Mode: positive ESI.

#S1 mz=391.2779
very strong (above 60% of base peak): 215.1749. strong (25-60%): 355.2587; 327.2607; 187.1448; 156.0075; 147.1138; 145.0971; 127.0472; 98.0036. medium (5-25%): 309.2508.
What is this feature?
Mass differences fit CH2O2 + H2O to 327.2607. Observed at 321 s.

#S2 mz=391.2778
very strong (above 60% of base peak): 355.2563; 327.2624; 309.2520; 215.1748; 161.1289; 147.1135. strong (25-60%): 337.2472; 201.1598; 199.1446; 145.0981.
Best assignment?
Mass differences fit 2 H2O to 355.2563, 3 H2O to 337.2472, CH2O2 + H2O to 327.2624. Observed at 324 s.

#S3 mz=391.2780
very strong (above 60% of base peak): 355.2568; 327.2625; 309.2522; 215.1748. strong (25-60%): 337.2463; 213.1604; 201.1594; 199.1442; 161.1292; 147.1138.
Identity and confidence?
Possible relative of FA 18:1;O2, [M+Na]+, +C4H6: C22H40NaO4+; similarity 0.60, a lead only. Mass differences fit 2 H2O to 355.2568, 3 H2O to 337.2463, CH2O2 + H2O to 327.2625. Observed at 326 s.

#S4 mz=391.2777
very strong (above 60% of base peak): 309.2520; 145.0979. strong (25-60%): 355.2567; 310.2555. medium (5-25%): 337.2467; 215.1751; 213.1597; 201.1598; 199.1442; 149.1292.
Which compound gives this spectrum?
Mass differences fit 2 H2O to 355.2567, 3 H2O to 337.2467. Observed at 334 s.

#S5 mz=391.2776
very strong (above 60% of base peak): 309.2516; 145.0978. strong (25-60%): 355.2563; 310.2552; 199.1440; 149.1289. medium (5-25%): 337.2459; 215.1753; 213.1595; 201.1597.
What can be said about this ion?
Mass differences fit 2 H2O to 355.2563, 3 H2O to 337.2459. Observed at 335 s.

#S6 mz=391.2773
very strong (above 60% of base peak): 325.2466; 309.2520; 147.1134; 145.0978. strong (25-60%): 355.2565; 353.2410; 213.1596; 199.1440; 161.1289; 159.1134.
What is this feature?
Mass differences fit 2 H2O to 355.2565. Observed at 337 s.

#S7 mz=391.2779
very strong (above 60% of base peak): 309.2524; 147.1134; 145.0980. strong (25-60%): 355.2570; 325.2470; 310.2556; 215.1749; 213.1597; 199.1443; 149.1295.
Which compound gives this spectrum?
Mass differences fit 2 H2O to 355.2570. Observed at 338 s.

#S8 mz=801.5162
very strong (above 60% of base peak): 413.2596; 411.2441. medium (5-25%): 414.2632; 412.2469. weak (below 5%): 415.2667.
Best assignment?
Best ion formula, uncertain: C48H72NaO8+. What was isolated is the M+2 isotope of that ion. Estimated probability 0.76. Observed at 339 s.

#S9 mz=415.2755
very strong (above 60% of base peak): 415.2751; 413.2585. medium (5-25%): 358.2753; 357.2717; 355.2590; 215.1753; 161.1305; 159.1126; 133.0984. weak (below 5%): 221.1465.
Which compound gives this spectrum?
Composition C24H40NaO4+; not identified further. Observed at 355 s.

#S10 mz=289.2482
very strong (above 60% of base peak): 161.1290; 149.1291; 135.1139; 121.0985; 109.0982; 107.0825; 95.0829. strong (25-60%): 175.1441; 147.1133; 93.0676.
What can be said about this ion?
Formula candidates: C18H34NaO+ 0.12. Observed at 390 s.

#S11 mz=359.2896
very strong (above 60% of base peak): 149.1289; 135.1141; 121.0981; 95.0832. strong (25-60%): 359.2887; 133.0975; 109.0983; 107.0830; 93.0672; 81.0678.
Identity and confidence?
Best ion formula, uncertain: C24H39O2+. This scan alone may not settle the call. Much of the strong signal is not assigned to this ion. Observed at 410 s.

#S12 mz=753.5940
very strong (above 60% of base peak): 359.2892 [C24H39O2+]. strong (25-60%): 360.2918. medium (5-25%): 341.2793 [C24H37O+]; 323.2661; 263.1956; 195.1338; 177.1600; 163.1446; 149.1295; 135.1131.
What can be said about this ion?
Composition C48H81O6+; not identified further. This scan alone may not settle the call. Estimated probability 0.93. Observed at 411 s.

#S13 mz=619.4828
very strong (above 60% of base peak): 321.2353 [C18H34NaO3+]. medium (5-25%): 322.2383. weak (below 5%): 539.9982.
Annotation?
Best ion formula, uncertain: C36H68NaO6+. Estimated probability 0.82. Observed at 431 s.

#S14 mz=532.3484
very strong (above 60% of base peak): 164.0055 [C2H8NNaO4P+]; 120.9640. medium (5-25%): 287.1926; 142.0238. weak (below 5%): 532.3493 [precursor]; 529.3583; 369.3462; 165.0058; 149.1282.
Best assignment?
Tentatively CC(C)CCCC(C)C1CCC2C3CC=C4CC(OP(=O)(O)OCCN)CCC4(C)C3CCC12C or a related isomer (C29H52NO4P, [M+Na]+). Likely class: Steroids and steroid derivatives. Estimated probability 0.64. Observed at 469 s.
Ranked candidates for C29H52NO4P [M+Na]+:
CC(C)CCCC(C)C1CCC2C3CC=C4CC(OP(=O)(O)OCCN)CCC4(C)C3CCC12C: 0.24
none of these: 0.76

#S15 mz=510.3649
very strong (above 60% of base peak): 369.3465 [C27H45+]; 142.0237 [C2H9NO4P+]. strong (25-60%): 370.3503; 161.1295; 147.1143 [C11H15+]. medium (5-25%): 175.1454 [C13H19+]; 149.1292; 135.1145 [C10H15+]; 109.0986; 95.0834 [C7H11+].
What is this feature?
Tentatively CC(C)CCCC(C)C1CCC2C3CC=C4CC(OP(=O)(O)OCCN)CCC4(C)C3CCC12C (C29H52NO4P, [M+H]+). Likely class: Steroids and steroid derivatives. Estimated probability 0.57. Observed at 472 s.
Ranked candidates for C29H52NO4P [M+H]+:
CC(C)CCCC(C)C1CCC2C3CC=C4CC(OP(=O)(O)OCCN)CCC4(C)C3CCC12C: 0.57
CC(C)CCCC(C)C1CCC2C3CC=C4CC(NCCOP(=O)(O)O)CCC4(C)C3CCC12C (in silico): 0.04
none of these: 0.39

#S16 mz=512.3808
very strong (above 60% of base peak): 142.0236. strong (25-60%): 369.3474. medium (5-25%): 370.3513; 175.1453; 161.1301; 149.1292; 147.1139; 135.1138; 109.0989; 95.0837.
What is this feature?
Best ion formula, uncertain: C29H55NO4P+. Much of the strong signal is not assigned to this ion. Observed at 482 s.

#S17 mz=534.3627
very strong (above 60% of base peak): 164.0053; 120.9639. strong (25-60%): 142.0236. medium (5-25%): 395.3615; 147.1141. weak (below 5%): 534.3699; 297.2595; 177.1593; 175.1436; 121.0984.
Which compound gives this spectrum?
Likely formula C29H54NO4P ([M+Na]+, ion C29H54NNaO4P+). Much of the strong signal is not assigned to this ion. Observed at 485 s.

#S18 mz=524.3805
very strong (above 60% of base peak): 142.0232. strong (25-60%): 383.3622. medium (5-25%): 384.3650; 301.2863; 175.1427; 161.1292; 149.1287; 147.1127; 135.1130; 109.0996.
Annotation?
Best ion formula, uncertain: C30H55NO4P+. This scan alone may not settle the call. Much of the strong signal is not assigned to this ion. Observed at 488 s.

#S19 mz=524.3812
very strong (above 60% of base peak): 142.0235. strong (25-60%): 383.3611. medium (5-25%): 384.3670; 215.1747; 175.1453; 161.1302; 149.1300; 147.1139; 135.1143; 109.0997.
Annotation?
Best ion formula, uncertain: C30H55NO4P+. Much of the strong signal is not assigned to this ion. Observed at 489 s.

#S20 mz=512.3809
very strong (above 60% of base peak): 142.0240 [C2H9NO4P+]. medium (5-25%): 369.3473 [C27H45+]; 257.2431; 161.1301 [C12H17+]; 149.1295; 147.1138; 135.1146 [C10H15+]; 109.0993 [C8H13+]; 95.0833 [C7H11+]. weak (below 5%): 370.3474 [C26H44N+].
Which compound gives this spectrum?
Likely formula C29H54NO4P ([M+H]+, ion C29H55NO4P+). Likely class: Steroids and steroid derivatives. Estimated probability 0.81. Observed at 492 s.
Ranked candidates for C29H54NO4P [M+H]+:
CC(C)CCCC(C)C1CCC2C3CCC4CC(OP(=O)(O)OCCN)CCC4(C)C3CCC12C (in silico): 0.18
CC(C)CCCC(C)C1CCC2C3CCC4CC(NCCOP(=O)(O)O)CCC4(C)C3CCC12C (in silico): 0.03
none of these: 0.79

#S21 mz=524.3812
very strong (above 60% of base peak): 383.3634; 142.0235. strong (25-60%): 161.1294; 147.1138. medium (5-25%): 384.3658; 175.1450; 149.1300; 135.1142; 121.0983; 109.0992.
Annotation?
Best ion formula, uncertain: C30H55NO4P+. Observed at 494 s.

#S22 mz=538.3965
very strong (above 60% of base peak): 142.0241 [C2H9NO4P+]. medium (5-25%): 282.2764 [C18H36NO+]; 256.2625 [C16H34NO+]; 163.1481 [C12H19+]; 147.1146 [C11H15+]; 121.0997 [C9H13+]; 95.0845 [C7H11+].
Identity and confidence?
Tentatively CCC(CCC(C)C1CCC2C3CC=C4CC(OP(=O)(O)OCCN)CCC4(C)C3CCC12C)C(C)C or a related isomer (C31H56NO4P, [M+H]+). Estimated probability 0.55. Observed at 512 s.
Ranked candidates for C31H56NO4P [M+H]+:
CCC(CCC(C)C1CCC2C3CC=C4CC(OP(=O)(O)OCCN)CCC4(C)C3CCC12C)C(C)C: 0.23
none of these: 0.77

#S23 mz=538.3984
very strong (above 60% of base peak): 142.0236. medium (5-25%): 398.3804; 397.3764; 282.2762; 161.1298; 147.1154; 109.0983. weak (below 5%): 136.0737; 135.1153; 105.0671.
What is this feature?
Best ion formula, uncertain: C31H57NO4P+. Much of the strong signal is not assigned to this ion. Observed at 513 s.

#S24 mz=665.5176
very strong (above 60% of base peak): 524.4985 [C33H66NO3+]; 522.4828 [C33H64NO3+]. strong (25-60%): 525.5015; 523.4866. medium (5-25%): 526.5092; 506.4875 [C33H64NO2+]; 312.2855 [C19H38NO2+]; 294.2756 [C19H36NO+]. weak (below 5%): 270.2756; 253.2143 [C16H29O2+].
Which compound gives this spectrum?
A weak lead: PE-Cer 33:0;O3, C35H73N2O7P, [M+H]+. Estimated probability 0.58. Observed at 535 s.

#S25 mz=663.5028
very strong (above 60% of base peak): 524.4982 [C33H66NO3+]; 522.4838 [C33H64NO3+]. strong (25-60%): 525.5002; 523.4877. medium (5-25%): 506.4899 [C33H64NO2+]; 312.2885 [C19H38NO2+]; 294.2746 [C19H36NO+]; 270.2782 [C17H36NO+]. weak (below 5%): 504.4743; 326.3055.
What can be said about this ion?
Probably PE-Cer 33:1;O3, C35H71N2O7P, as [M+H]+. Estimated probability 0.74. Observed at 536 s.

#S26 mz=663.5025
very strong (above 60% of base peak): 522.4834 [C33H64NO3+]. strong (25-60%): 524.4981 [C33H66NO3+]; 523.4833. medium (5-25%): 525.5036; 506.4863 [C33H64NO2+]; 369.3407; 252.2644 [C17H34N+]; 109.0987. weak (below 5%): 380.3305; 164.9158.
Best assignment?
Probably PE-Cer 33:1;O3, C35H71N2O7P, as [M+H]+. Estimated probability 0.73. Observed at 540 s.

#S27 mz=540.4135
very strong (above 60% of base peak): 142.0241 [C2H9NO4P+]. medium (5-25%): 538.5247; 537.3378; 427.3032; 401.2969; 397.3810 [C29H49+]; 283.2727; 282.2763 [C18H36NO+]; 256.2600 [C16H34NO+]; 147.1107.
Annotation?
Likely formula C31H58NO4P ([M+H]+, ion C31H59NO4P+). Estimated probability 0.76. Observed at 555 s.
Ranked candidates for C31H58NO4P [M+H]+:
CCC(CCC(C)C1CCC2C3CCC4CC(OP(=O)(O)OCCN)CCC4(C)C3CCC12C)C(C)C: 0.43
none of these: 0.57

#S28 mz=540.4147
very strong (above 60% of base peak): 142.0246 [C2H9NO4P+]. strong (25-60%): 282.2770 [C18H36NO+]. medium (5-25%): 538.5133; 427.3080; 397.3844; 284.2921 [C18H38NO+]; 256.2635 [C16H34NO+]; 175.1478 [C13H19+]; 161.1318 [C12H17+]; 142.9368.
What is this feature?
Likely formula C31H58NO4P ([M+H]+, ion C31H59NO4P+). Estimated probability 0.74. Observed at 556 s.
Ranked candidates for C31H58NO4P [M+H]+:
CCC(CCC(C)C1CCC2C3CCC4CC(OP(=O)(O)OCCN)CCC4(C)C3CCC12C)C(C)C: 0.43
none of these: 0.57

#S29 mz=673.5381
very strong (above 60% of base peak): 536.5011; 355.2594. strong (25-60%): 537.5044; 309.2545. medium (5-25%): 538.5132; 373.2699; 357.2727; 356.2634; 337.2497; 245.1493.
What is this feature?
Composition C42H73O6+; not identified further. This scan alone may not settle the call. Observed at 558 s.

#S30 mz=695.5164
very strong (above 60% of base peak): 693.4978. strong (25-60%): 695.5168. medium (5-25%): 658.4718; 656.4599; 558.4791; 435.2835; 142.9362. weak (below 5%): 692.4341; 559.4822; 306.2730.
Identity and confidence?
Best ion formula, uncertain: C42H72NaO6+. This scan alone may not settle the call. Much of the strong signal is not assigned to this ion. Observed at 561 s.

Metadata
Source: Homo sapiens
Acquired on: maXis
Preparation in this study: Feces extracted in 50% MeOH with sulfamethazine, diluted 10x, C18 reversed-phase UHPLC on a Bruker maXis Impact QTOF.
Clinical group: HIV infection with opioid and methamphetamine addiction
Method: C18 RP-UHPLC, Bruker maXis Impact
Treatment: no buffer
Extract: 50% methanol
Material: feces
Title: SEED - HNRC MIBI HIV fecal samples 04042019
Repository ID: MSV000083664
